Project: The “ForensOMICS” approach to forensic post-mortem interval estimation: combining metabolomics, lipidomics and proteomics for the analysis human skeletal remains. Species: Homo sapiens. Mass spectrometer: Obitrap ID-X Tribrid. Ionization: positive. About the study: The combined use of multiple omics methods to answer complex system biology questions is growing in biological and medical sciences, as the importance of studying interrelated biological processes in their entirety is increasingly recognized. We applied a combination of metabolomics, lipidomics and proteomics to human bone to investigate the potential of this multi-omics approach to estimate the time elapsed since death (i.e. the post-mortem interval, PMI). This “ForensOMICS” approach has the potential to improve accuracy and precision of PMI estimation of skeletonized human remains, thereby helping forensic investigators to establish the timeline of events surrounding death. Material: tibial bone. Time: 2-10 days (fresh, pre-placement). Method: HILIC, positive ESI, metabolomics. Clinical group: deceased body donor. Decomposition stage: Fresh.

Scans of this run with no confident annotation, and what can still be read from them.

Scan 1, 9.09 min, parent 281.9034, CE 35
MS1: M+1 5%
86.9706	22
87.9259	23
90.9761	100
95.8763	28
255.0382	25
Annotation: Reads as inorganic or metal-containing ion. Estimated probability 0.65.

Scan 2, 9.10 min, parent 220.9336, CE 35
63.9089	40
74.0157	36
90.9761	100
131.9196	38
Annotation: Reads as inorganic or metal-containing ion. Estimated probability 0.65.

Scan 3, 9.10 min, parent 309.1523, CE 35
59.0488	100	C3H7O+
70.0363	28
90.9761	56
117.0904	28	C6H13O2+
128.8987	28
150.1682	28
309.1513	74	precursor
Annotation: C12H22N4NaO4+; most likely C12H22N4O4 as [M+Na]+. No structure assigned. A better scan would help confirm this. Estimated probability 0.79. The spectrum may be mixed.

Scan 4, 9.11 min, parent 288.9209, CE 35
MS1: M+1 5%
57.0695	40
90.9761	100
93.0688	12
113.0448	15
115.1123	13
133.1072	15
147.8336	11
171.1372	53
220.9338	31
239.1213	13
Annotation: No confident match or formula.

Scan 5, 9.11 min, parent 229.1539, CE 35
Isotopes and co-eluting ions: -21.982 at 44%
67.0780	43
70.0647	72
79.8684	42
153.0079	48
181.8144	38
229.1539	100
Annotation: Best ion formula, uncertain: C11H21N2O3+. A better scan would help confirm this.

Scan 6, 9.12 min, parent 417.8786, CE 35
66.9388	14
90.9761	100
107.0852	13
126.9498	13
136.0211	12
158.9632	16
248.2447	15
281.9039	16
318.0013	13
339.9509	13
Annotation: Reads as inorganic or metal-containing ion. A better scan would help confirm this. Estimated probability 0.78.

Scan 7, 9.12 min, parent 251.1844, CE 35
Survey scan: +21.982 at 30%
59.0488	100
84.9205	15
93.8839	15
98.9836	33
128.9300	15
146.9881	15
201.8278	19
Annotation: Best ion formula, uncertain: C12H27O5+. A better scan would help confirm this. Some main peaks are unassigned, so the spectrum may be mixed.

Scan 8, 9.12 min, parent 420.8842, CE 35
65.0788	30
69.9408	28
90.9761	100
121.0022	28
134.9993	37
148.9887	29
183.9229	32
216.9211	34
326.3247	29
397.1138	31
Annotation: Reads as inorganic or metal-containing ion. A better scan would help confirm this. Estimated probability 0.78.

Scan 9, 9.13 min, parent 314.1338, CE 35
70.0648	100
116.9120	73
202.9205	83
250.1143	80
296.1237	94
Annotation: Best ion formula, uncertain: C13H20N3O6+. A better scan would help confirm this.

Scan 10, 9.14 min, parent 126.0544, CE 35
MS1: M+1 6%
53.0382	9	C4H5+ loss of C2H3NO2
55.0175	2	C3H3O+ loss of C3H5NO
55.0539	3	C4H7+ loss of C2HNO2
56.0491	4	C3H6N+ loss of C3H2O2
56.9644	16
57.0332	3	C3H5O+ loss of C3H3NO
71.0123	7	C3H3O2+ loss of C3H5N
80.0491	11	C5H6N+ loss of CH2O2
81.0330	10	C5H5O+ loss of CH3NO
84.9592	25
102.9697	6
108.0438	9	C6H6NO+ loss of H2O
126.0543	100	precursor
Annotation: The ion is C6H8NO2+. Possibly formed in the source. Estimated probability 0.98.

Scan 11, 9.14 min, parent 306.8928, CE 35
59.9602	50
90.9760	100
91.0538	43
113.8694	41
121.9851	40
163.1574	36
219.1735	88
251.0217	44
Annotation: Reads as inorganic or metal-containing ion. A better scan would help confirm this. Estimated probability 0.78.

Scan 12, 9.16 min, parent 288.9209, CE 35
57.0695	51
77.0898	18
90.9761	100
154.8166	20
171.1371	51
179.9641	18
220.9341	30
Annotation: No confident match or formula.

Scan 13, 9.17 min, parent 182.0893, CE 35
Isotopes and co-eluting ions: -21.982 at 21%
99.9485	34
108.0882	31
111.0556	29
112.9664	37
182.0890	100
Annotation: The ion is C6H13N3NaO2+. Another ion of the same compound would help confirm this.

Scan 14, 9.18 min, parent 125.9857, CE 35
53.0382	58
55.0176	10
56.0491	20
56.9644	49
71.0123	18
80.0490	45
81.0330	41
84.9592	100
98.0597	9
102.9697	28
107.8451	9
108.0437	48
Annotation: Not annotated. The spectrum may be mixed.

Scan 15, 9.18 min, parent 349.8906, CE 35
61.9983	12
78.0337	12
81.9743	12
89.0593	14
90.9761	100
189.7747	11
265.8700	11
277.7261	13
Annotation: Reads as inorganic or metal-containing ion. Estimated probability 0.65.

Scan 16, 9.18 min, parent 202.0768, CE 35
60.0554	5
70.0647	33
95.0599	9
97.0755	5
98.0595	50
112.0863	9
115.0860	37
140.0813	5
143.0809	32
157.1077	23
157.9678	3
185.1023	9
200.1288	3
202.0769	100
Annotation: Unknown. The spectrum may be mixed.

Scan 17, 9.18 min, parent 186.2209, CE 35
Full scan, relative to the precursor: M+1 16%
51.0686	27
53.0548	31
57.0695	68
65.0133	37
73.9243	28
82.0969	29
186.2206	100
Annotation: The ion is C12H28N+.

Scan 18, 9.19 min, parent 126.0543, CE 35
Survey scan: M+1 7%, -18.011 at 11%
53.0382	11	C4H5+ loss of C2H3NO2
54.0335	4	C3H4N+ loss of C3H4O2
55.0539	3	C4H7+ loss of C2HNO2
56.0492	7	C3H6N+ loss of C3H2O2
56.9644	16
70.0647	6	C4H8N+ loss of C2O2
71.0123	5	C3H3O2+ loss of C3H5N
80.0490	9	C5H6N+ loss of CH2O2
81.0330	10	C5H5O+ loss of CH3NO
84.9592	22
102.9697	6
108.0438	12	C6H6NO+ loss of H2O
109.0281	3	C6H5O2+ loss of NH3
126.0543	100	precursor
Annotation: The ion is C6H8NO2+. Possibly formed in the source. Estimated probability 0.98.

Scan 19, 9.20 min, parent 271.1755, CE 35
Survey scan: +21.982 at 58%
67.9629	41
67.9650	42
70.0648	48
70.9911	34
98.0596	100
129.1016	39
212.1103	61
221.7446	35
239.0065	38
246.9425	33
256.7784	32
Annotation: Best ion formula, uncertain: C12H23N4O3+. A better scan would help confirm this. Some main peaks are unassigned, so the spectrum may be mixed.

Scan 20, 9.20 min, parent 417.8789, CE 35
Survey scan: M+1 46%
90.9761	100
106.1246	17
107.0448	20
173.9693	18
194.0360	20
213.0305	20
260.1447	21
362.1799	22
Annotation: Reads as inorganic or metal-containing ion. A better scan would help confirm this. Estimated probability 0.78.

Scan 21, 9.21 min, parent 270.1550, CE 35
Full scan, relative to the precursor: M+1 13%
58.9578	9
141.0652	14	C6H9N2O2+
165.1008	12	C9H13N2O+
167.9830	10
211.1066	100	C10H15N2O3+ loss of CH5N3
270.1548	47	precursor
Annotation: C11H20N5O3+; most likely C11H19N5O3 as [M+H]+. No structure assigned. Likely class: Carboxylic acids and derivatives. A better scan would help confirm this. Estimated probability 0.90.
Candidates for C11H19N5O3 [M+H]+, with the chance of each: N=C(N)NCCCC1NC(=O)C2CC(O)CN2C1=O (in silico): 0.13 | NC(N)=NCCCC1NC2CCC(C(=O)O)N2C1=O (in silico): 0.03 | none of these: 0.84

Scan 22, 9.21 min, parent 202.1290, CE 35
53.9571	50
65.0083	63
72.0354	51
98.0595	100	C5H8NO+
143.0809	75	C6H11N2O2+ loss of CH5N3
157.1080	50	C6H13N4O+ loss of CH3NO
Annotation: C7H16N5O2+; most likely C7H15N5O2 as [M+H]+. No structure assigned. Likely class: Carboxylic acids and derivatives. A better scan would help confirm this. Estimated probability 0.92. The spectrum may be mixed.
Candidates for C7H15N5O2 [M+H]+, with the chance of each: NC(N)=NCCCC(N)C(=O)NC=O (in silico): 0.07 | 5-(diaminomethylideneamino)-2-formamidopentanamide, NC(=O)C(CCCN=C(N)N)NC=O (in silico): 0.06 | 2-(diaminomethylideneamino)-5-formamidopentanamide, NC(=O)C(CCCNC=O)N=C(N)N: 0.03 | none of these: 0.84

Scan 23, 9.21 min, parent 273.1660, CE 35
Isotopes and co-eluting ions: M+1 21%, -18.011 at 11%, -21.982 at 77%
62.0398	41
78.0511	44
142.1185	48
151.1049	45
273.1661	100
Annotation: The ion is C10H21N6O3+. A better scan would help confirm this.

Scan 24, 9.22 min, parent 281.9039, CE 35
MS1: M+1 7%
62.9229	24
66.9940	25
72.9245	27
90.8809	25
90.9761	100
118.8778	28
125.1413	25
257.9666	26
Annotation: Reads as inorganic or metal-containing ion. Estimated probability 0.65.

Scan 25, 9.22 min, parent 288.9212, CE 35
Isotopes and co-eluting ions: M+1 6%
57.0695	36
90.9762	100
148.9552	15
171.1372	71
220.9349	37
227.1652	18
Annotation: No annotation.

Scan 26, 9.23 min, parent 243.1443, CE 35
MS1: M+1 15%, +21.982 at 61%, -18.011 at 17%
70.0646	100	C4H8N+
129.0136	29
158.9647	26
Annotation: C10H19N4O3+; most likely C10H18N4O3 as [M+H]+. No structure assigned. Likely class: Carboxylic acids and derivatives. A better scan would help confirm this. Estimated probability 0.93.
Candidates for C10H18N4O3 [M+H]+, with the chance of each: CC(NC(=O)C1CCCN1)C(=O)NCC(N)=O (in silico): 0.21 | none of these: 0.79

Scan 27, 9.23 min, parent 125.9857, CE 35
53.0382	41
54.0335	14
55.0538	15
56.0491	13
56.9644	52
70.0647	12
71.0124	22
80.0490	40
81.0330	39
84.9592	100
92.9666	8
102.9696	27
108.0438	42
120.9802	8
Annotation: No annotation. The spectrum may be mixed.

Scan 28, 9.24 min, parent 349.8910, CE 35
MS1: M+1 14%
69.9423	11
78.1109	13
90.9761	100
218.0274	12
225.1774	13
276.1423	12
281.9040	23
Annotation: Reads as inorganic or metal-containing ion. A better scan would help confirm this. Estimated probability 0.78.

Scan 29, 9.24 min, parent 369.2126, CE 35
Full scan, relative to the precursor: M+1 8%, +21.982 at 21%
70.0647	100	C4H8N+
96.0358	14
107.0441	15	C2H7N2O3+
111.1292	13
114.1265	14	C7H16N+
116.0701	39	C5H10NO2+
169.1328	60	C9H17N2O+
173.0912	53	C7H13N2O3+
239.7874	16
343.3464	15
364.9938	15
369.2133	23	precursor
Annotation: Tentatively Pro-Val-Gly-Pro, CC(C)C(NC(=O)C1CCCN1)C(=O)NCC(=O)N1CCCC1C(=O)O or a related isomer (C17H28N4O5, [M+H]+). Likely class: Polypeptides. Estimated probability 0.69.
Candidates for C17H28N4O5 [M+H]+, with the chance of each: Pro-Val-Gly-Pro, CC(C)C(NC(=O)C1CCCN1)C(=O)NCC(=O)N1CCCC1C(=O)O: 0.69 | none of these: 0.31
